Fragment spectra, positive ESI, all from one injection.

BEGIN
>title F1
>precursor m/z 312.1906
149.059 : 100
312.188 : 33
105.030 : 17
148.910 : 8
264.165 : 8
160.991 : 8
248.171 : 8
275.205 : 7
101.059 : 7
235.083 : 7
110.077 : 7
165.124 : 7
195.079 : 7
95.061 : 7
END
Small ions: 95.061 C5H7N2+. Eluted at 70 s.

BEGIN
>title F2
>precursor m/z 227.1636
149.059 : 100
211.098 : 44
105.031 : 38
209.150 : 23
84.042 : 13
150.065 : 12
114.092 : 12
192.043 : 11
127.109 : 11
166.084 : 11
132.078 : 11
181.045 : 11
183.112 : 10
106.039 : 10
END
Tentative composition C13H23O3+. A better scan would help confirm this. Some main peaks are unassigned, so the spectrum may be mixed. Eluted at 71 s.

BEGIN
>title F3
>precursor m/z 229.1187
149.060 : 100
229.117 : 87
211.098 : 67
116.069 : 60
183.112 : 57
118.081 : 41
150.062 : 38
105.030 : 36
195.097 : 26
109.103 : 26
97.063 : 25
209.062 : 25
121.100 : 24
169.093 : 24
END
Tentative composition C10H17N2O4+. The call may need more than this one scan. Eluted at 91 s.

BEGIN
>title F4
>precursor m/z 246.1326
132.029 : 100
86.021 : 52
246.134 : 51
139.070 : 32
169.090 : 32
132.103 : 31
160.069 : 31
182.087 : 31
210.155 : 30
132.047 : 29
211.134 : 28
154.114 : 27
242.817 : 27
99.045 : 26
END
Tentative composition C11H20NO5+. A better scan would help confirm this. Some main peaks are unassigned, so the spectrum may be mixed. Eluted at 110 s.

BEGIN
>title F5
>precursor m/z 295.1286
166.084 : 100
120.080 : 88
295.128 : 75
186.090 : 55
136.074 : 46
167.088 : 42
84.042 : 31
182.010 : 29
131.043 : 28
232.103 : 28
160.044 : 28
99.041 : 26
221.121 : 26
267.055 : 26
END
Tentatively Glutamylphenylalanine, NC(CCC(=O)NC(Cc1ccccc1)C(=O)O)C(=O)O (C14H18N2O5, [M+H]+). Eluted at 116 s.

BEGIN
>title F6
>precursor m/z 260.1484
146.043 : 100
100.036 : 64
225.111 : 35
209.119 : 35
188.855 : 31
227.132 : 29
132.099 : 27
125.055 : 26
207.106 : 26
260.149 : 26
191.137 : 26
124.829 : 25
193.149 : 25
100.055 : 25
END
Tentative composition C12H22NO5+. A better scan would help confirm this. Some main peaks are unassigned, so the spectrum may be mixed. Eluted at 132 s.

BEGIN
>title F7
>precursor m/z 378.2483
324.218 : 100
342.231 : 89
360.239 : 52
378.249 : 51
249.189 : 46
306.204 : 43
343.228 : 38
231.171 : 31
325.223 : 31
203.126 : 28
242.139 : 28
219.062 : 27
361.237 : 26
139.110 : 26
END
Tentative composition C18H36NO7+. A better scan would help confirm this. Eluted at 165 s.

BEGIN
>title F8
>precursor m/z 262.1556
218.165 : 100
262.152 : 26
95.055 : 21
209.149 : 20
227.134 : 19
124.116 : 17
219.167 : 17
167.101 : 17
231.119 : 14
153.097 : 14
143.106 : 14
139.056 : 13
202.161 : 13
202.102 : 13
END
Neutral losses: CO2 to 218.165. Eluted at 172 s.

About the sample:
Sample origin: Homo sapiens
Mass spectrometer: maXis
Preparation in this study: Swab samples analyzed by LC-MS on a C18 column in positive mode, maXis instrument.
Material: skin swab, ear
Method: C18 column, positive mode, maXis
Title: Surferbiome London
